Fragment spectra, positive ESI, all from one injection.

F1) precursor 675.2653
137.0582  8
151.0388  100 C8H7O3+
152.0425  11
169.0495  13 C8H9O4+
181.0485  40 C9H9O4+
182.0514  4
295.0804  5 C14H15O7+
313.0912  42 C14H17O8+
314.0957  8
327.1578  6 C20H23O4+
343.1027  6 C15H19O9+
Identity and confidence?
[M+H]+ of C34H42O14; a weak lead is COc1cc(CC(CO)C(CO)Cc2ccc(OC3OC(COC(=O)c4ccc(O)c(OC)c4)C(O)C(O)C3O)c(OC)c2)ccc1O or something close to it. RT 3.4 min.
Chance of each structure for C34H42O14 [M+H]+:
COc1cc(CC(CO)C(CO)Cc2ccc(OC3OC(COC(=O)c4ccc(O)c(OC)c4)C(O)C(O)C3O)c(OC)c2)ccc1O (0.57)
something else (0.43)

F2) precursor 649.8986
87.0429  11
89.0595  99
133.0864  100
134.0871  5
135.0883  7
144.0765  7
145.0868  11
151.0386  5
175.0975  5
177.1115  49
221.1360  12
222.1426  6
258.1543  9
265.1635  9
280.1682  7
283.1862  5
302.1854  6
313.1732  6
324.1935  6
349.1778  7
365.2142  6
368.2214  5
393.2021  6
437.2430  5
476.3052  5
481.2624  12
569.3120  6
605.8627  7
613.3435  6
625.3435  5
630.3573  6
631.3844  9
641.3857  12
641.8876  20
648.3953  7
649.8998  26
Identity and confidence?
By mass alone: 144.0765 C5H10N3O2+, 89.0595 C4H9O2+. Possible markers: 89.0595 (polyethylene glycol unit). RT 3.4 min.

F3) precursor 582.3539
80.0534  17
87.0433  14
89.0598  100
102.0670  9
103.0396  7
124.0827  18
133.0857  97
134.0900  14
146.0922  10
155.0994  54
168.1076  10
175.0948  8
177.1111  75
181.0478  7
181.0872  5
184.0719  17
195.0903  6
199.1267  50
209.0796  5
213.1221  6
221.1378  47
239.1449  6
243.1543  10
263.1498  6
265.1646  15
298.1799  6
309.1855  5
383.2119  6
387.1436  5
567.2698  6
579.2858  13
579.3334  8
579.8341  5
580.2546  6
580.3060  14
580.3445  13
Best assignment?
By mass alone: 146.0922 C5H12N3O2+, 89.0598 C4H9O2+, 87.0433 C4H7O2+. Possible markers: 89.0598 (polyethylene glycol unit). RT 3.4 min.

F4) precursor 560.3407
80.0539  13
87.0430  6 C4H7O2+
89.0591  77 C4H9O2+
101.0573  7
111.0704  9
121.0617  6
124.0796  18
133.0858  100
155.0971  11
167.1093  7
177.1115  74
178.1158  10
185.1152  7
189.1157  13
194.0792  6
199.1282  10
215.1353  6
221.1396  44
232.1281  7
239.1465  7
243.1517  28
265.1620  15
287.1795  11 C22H23+
299.1429  6 C22H19O+
353.2560  7
403.1442  7
453.2977  6
472.2942  7
505.3469  6
514.2756  9
540.2400  6
557.2737  6
557.3160  6
558.2987  7
558.3372  12
558.7963  6
What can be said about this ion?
Ion formula probably C28H50NO10+. A better scan would help confirm this. RT 3.4 min.

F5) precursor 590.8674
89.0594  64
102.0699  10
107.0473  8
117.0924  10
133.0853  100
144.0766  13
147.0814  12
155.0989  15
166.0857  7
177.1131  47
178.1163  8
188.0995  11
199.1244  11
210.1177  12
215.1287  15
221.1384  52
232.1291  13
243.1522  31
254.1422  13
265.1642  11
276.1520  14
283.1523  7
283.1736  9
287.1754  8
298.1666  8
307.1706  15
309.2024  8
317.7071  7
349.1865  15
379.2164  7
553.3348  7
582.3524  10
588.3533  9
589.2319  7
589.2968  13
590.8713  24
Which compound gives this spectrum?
By mass alone: 144.0766 C5H10N3O2+, 89.0594 C4H9O2+. Possible markers: 89.0594 (polyethylene glycol unit). RT 3.4 min.

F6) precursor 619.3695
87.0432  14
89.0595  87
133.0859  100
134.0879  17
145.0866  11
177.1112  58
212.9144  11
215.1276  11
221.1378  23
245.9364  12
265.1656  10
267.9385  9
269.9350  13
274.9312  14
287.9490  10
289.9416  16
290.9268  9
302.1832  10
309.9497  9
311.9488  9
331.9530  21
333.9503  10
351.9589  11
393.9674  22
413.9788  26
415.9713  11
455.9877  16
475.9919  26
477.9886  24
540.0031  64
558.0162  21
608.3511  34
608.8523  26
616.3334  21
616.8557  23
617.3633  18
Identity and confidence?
By mass alone: 89.0595 C4H9O2+. Possible markers: 89.0595 (polyethylene glycol unit). RT 3.4 min.

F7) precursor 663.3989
87.0442  17 C4H7O2+
89.0599  76 C4H9O2+
90.0603  5
99.0441  6 C5H7O2+
101.0597  11 C5H9O2+
131.0678  8
133.0850  100
134.0907  5
145.0848  6 C7H13O3+
175.0963  9 C8H15O4+
177.1106  62
181.0487  8 C9H9O4+
189.1130  6
201.1113  9 C10H17O4+
205.1250  6 C10H21O2S+
209.0779  5
221.1369  22
245.1367  10
258.1531  8
265.1584  8 C19H21O+
275.1396  5
280.1713  13
289.1799  6 C18H25O3+
327.2007  6 C14H31O8+
346.2053  9
384.2318  5
415.2542  7 C18H39O10+
459.2750  6
503.3007  6
645.3741  13
652.3760  15
652.8746  15
653.3766  8
660.3576  7
660.8882  19
661.3861  20
What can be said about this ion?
[M+H]+ of C30H62O13S; a weak lead is CCCCCCCCCCCCOCCOCCOCCOCCOCCOCCOCCOCCOCCOS(=O)(=O)O or something close to it. A better scan would help confirm this. RT 3.4 min.
Chance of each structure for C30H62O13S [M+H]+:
CCCCCCCCCCCCOCCOCCOCCOCCOCCOCCOCCOCCOCCOS(=O)(=O)O (0.66)
something else (0.34)

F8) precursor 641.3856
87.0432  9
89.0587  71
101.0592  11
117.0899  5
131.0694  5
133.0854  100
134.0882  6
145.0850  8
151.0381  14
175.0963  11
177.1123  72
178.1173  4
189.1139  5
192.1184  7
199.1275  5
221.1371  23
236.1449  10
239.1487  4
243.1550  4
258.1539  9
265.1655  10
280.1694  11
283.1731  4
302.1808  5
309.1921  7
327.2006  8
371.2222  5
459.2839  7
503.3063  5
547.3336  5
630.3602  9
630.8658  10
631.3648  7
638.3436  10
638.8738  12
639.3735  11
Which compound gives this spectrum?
By mass alone: 101.0592 C5H9O2+. RT 3.4 min.

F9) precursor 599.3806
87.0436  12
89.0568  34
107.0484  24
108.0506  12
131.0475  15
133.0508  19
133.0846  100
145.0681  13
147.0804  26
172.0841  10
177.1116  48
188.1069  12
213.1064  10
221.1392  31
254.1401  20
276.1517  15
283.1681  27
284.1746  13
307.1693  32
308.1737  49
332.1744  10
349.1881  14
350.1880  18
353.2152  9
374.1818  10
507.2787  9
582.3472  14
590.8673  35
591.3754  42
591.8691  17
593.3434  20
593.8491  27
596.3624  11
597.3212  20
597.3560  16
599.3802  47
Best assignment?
By mass alone: 133.0508 C6H5N4+, 87.0436 C4H7O2+. RT 3.4 min.

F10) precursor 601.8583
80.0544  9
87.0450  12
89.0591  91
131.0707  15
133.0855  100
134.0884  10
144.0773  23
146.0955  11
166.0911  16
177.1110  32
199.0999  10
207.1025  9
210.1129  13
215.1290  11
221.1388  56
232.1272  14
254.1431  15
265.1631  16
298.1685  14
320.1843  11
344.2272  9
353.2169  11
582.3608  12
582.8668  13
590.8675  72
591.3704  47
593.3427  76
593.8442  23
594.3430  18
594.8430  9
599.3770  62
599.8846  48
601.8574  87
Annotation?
By mass alone: 89.0591 C4H9O2+. Possible markers: 89.0591 (polyethylene glycol unit). RT 3.4 min.

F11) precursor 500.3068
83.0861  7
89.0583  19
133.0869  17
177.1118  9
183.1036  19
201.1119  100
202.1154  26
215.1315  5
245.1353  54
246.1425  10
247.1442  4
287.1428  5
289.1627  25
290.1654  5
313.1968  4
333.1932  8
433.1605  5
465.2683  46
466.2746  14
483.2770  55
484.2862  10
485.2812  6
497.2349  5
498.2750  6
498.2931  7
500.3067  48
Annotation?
Precursor loses H2O + NH3 to 465.2683. RT 3.4 min.

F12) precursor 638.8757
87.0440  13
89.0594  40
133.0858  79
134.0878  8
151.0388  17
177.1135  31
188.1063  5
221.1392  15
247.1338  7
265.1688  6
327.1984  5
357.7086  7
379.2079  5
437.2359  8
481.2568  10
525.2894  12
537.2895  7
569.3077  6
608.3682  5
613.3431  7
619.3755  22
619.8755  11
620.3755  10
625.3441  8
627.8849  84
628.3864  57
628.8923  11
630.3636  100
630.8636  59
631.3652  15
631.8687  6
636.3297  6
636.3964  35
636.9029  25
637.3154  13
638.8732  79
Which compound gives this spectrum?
By mass alone: 89.0594 C4H9O2+, 87.0440 C4H7O2+. Possible markers: 89.0594 (polyethylene glycol unit). RT 3.4 min.

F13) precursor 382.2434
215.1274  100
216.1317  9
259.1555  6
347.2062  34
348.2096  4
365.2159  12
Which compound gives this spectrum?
C17H36NO8+; most likely C17H32O8 as [M+NH4]+. No structure assigned. Some main peaks are unassigned, so the spectrum may be mixed. RT 3.4 min.

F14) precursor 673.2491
151.0388  26 C8H7O3+
181.0492  100 C9H9O4+
182.0533  11
199.0596  9 C9H11O5+
313.0921  21 C14H17O8+
325.0913  6 C15H17O8+
331.1558  10
343.1026  22 C15H19O9+
344.1042  5
Best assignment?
Ion formula probably C34H41O14+. RT 3.4 min.

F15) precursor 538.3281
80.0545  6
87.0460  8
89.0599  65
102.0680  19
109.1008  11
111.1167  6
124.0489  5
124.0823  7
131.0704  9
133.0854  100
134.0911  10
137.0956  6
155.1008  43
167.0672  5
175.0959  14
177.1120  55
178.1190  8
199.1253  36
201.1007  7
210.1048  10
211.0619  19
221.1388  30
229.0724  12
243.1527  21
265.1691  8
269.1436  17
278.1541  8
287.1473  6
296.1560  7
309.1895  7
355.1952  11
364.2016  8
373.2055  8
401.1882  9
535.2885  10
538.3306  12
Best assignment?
By mass alone: 137.0956 C9H13O+, 131.0704 C6H11O3+, 111.1167 C8H15+, 109.1008 C8H13+, 89.0599 C4H9O2+. Possible markers: 89.0599 (polyethylene glycol unit). RT 3.4 min.

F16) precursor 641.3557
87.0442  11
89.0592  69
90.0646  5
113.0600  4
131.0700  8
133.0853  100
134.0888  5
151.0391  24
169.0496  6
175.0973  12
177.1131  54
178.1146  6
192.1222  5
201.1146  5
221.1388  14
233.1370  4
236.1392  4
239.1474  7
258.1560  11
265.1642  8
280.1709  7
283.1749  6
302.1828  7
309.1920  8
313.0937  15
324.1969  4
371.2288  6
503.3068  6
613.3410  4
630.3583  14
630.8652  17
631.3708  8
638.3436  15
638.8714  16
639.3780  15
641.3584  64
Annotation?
By mass alone: 131.0700 C6H11O3+, 89.0592 C4H9O2+, 87.0442 C4H7O2+. Possible markers: 89.0592 (polyethylene glycol unit). RT 3.4 min.
